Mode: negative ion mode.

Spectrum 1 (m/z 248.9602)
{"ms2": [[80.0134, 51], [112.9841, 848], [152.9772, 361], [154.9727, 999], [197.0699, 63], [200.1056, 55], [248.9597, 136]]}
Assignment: Likely inorganic or metal-containing ion. Estimated probability 0.80. tR 1290 s. Collision energy 21.5.

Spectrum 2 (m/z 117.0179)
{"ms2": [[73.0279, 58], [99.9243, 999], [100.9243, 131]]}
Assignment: Likely inorganic or metal-containing ion. Estimated probability 0.80. The spectrum may be mixed. tR 1291 s. Collision energy 21.5.

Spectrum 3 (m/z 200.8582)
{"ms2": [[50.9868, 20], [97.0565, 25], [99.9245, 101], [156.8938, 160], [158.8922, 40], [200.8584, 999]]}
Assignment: Likely inorganic or metal-containing ion. Estimated probability 0.65. tR 1291 s. Collision energy 21.5.

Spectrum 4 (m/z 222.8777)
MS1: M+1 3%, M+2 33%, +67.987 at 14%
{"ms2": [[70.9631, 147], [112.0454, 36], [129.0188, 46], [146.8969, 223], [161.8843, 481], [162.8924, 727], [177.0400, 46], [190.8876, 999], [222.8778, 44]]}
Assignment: Likely inorganic or metal-containing ion. Estimated probability 0.80. tR 1291 s. Collision energy 21.5.

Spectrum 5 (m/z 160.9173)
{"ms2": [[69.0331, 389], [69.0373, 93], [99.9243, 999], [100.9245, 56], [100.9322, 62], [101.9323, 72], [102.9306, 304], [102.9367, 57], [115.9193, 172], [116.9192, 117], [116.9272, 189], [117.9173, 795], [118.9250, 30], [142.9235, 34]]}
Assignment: Likely inorganic or metal-containing ion. Estimated probability 0.80. The spectrum may be mixed. tR 1291 s. Collision energy 21.5.

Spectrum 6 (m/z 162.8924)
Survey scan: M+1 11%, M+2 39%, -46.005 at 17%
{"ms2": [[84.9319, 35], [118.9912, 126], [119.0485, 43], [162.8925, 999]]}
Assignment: Likely inorganic or metal-containing ion. A better scan would help confirm this. Estimated probability 0.78. tR 1291 s. Collision energy 21.5.

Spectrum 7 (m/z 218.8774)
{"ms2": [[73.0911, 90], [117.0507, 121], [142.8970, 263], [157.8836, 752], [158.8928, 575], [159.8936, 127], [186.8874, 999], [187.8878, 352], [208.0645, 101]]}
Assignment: Likely inorganic or metal-containing ion. Estimated probability 0.80. tR 1292 s. Collision energy 21.5.

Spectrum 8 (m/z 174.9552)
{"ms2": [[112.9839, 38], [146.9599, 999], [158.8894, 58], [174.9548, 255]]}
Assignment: Ion formula probably C4ClN2O4-. Estimated probability 0.50. tR 1293 s. Collision energy 21.5.
Peaks:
- m/z 174.9548 C4ClN2O4- precursor
- m/z 146.9599 C3ClN2O3- (loss of CO)
Structure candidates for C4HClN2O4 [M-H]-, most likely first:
- 1-chloro-1,3-diazinane-2,4,5,6-tetrone, O=C1NC(=O)N(Cl)C(=O)C1=O 0.13
- O=C1NC(=O)C(=O)N(Cl)C1=O (in silico) 0.03
- something else 0.84

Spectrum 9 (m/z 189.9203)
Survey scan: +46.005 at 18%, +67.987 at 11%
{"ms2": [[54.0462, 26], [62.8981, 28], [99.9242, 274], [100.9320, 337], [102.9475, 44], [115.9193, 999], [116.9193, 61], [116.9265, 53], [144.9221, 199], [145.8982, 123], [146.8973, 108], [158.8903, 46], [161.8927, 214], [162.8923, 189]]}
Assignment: Likely inorganic or metal-containing ion. Estimated probability 0.80. tR 1293 s. Collision energy 21.5.

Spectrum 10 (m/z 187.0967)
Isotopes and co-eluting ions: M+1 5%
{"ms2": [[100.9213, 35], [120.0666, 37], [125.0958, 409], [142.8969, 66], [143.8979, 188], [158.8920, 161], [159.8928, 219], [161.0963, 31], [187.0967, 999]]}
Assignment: Likely inorganic or metal-containing ion. A better scan would help confirm this. Estimated probability 0.78. tR 1293 s. Collision energy 21.5.

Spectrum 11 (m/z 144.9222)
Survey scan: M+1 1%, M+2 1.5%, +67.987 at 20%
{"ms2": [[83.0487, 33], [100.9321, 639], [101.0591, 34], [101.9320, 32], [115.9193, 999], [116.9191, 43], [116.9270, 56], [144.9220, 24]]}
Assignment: Likely inorganic or metal-containing ion. Estimated probability 0.80. tR 1293 s. Collision energy 21.5.

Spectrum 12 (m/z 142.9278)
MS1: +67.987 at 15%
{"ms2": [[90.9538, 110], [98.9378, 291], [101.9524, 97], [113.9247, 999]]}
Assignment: Likely inorganic or metal-containing ion. Estimated probability 0.65. tR 1294 s. Collision energy 21.5.

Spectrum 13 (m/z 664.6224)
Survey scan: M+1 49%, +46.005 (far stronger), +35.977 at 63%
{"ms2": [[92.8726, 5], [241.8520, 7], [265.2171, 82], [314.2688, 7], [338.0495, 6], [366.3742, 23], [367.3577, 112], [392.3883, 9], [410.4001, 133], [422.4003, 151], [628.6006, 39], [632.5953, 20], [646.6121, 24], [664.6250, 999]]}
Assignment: Losses from the precursor: H2O to 646.6121, CH4O to 632.5953, 2 H2O to 628.6006. tR 1294 s. Collision energy 21.5.

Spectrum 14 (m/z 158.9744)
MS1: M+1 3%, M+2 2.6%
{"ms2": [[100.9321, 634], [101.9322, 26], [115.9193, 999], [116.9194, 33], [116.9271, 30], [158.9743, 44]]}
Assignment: Likely inorganic or metal-containing ion. Estimated probability 0.80. tR 1295 s. Collision energy 21.5.

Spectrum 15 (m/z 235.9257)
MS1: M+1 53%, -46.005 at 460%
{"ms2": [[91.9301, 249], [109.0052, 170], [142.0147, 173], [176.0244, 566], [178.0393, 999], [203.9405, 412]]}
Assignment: Likely inorganic or metal-containing ion. A better scan would help confirm this. Estimated probability 0.78. tR 1295 s. Collision energy 21.5.

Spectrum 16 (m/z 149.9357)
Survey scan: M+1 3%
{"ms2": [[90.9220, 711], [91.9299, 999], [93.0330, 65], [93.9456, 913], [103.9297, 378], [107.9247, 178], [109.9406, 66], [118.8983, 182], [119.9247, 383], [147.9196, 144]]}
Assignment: Likely inorganic or metal-containing ion. Estimated probability 0.80. tR 1296 s. Collision energy 21.5.

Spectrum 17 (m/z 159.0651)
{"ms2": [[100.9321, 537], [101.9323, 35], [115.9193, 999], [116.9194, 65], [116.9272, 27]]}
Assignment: Likely inorganic or metal-containing ion. Estimated probability 0.80. The spectrum may be mixed. tR 1296 s. Collision energy 21.5.

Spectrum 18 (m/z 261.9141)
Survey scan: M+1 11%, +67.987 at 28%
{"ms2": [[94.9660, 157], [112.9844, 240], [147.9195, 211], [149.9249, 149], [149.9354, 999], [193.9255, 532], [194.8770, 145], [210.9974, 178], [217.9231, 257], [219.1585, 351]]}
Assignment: Likely inorganic or metal-containing ion. Estimated probability 0.80. tR 1296 s. Collision energy 21.5.

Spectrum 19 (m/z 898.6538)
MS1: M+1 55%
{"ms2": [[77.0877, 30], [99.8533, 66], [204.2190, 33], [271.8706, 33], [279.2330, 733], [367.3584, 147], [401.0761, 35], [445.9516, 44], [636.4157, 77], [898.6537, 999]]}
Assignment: C50H93NO10P-; most likely C50H94NO10P as [M-H]-. No structure assigned. Class: Glycerophospholipids. Estimated probability 0.87. tR 1296 s. Collision energy 21.5.
Peaks:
- m/z 898.6537 C50H93NO10P- precursor
- m/z 636.4157 C36H61O7P-•
- m/z 367.3584 C24H47O2-
- m/z 279.2330 C18H31O2-

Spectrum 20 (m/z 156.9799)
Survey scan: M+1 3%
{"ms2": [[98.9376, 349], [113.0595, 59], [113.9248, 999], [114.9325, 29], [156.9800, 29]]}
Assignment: Likely inorganic or metal-containing ion. Estimated probability 0.80. tR 1297 s. Collision energy 21.5.

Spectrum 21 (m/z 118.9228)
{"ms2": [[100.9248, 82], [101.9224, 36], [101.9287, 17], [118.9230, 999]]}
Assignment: Likely inorganic or metal-containing ion. Estimated probability 0.80. The spectrum may be mixed. tR 1297 s. Collision energy 21.5.

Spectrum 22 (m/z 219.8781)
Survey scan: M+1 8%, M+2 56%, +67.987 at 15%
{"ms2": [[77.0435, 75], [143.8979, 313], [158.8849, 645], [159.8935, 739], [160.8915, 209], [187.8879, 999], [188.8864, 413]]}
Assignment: Likely inorganic or metal-containing ion. Estimated probability 0.80. tR 1298 s. Collision energy 21.5.

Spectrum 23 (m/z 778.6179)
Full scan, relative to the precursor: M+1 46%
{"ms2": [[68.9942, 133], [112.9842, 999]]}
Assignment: Ion formula probably C44H85NNaO8-. Another ion of the same compound would help confirm this. tR 1298 s. Collision energy 21.5.

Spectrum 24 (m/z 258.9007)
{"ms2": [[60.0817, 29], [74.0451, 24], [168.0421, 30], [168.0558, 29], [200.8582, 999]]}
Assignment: Likely inorganic or metal-containing ion. A better scan would help confirm this. Estimated probability 0.78. tR 1298 s. Collision energy 21.5.

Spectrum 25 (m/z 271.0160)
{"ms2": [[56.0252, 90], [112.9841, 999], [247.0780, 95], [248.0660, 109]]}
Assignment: Likely inorganic or metal-containing ion. A better scan would help confirm this. Estimated probability 0.78. tR 1300 s. Collision energy 21.5.

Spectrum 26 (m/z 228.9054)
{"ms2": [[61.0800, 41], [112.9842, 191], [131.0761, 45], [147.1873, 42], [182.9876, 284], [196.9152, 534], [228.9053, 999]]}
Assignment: Likely inorganic or metal-containing ion. Estimated probability 0.80. tR 1300 s. Collision energy 21.5.

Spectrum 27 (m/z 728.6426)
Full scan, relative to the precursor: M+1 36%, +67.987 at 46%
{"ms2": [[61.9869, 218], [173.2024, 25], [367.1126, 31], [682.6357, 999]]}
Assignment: Ion formula probably C43H86NO7-. A better scan would help confirm this. Estimated probability 0.80. tR 1301 s. Collision energy 21.5.
Peaks:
- m/z 682.6357 C42H84NO5- (loss of CH2O2)

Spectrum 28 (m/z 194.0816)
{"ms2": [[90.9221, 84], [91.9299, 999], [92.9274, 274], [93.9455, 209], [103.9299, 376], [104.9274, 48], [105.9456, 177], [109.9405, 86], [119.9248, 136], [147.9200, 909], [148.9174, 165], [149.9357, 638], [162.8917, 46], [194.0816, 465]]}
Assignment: Likely inorganic or metal-containing ion. Estimated probability 0.80. The spectrum may be mixed. tR 1303 s. Collision energy 21.5.

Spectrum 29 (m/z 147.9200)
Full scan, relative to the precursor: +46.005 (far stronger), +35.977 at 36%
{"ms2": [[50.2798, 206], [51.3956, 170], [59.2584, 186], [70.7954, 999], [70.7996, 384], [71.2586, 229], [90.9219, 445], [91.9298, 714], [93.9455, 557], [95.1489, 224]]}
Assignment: Likely inorganic or metal-containing ion. A better scan would help confirm this. Estimated probability 0.78. tR 1303 s. Collision energy 21.5.

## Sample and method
Organism: Solanum lycopersicum
Instrument: Thermo Q Exactive Plus Orbitrap
Run details: method: C30 reversed phase, negative mode; material: roots; extract: isopropanol/chloroform/methanol lipid extraction; treatment: hypoxia (48 h waterlogging); strain: Moneymaker; chromatography: Reversed phase; Thermo Accucore C30 (150 x 2.1mm,2.6um)
Study: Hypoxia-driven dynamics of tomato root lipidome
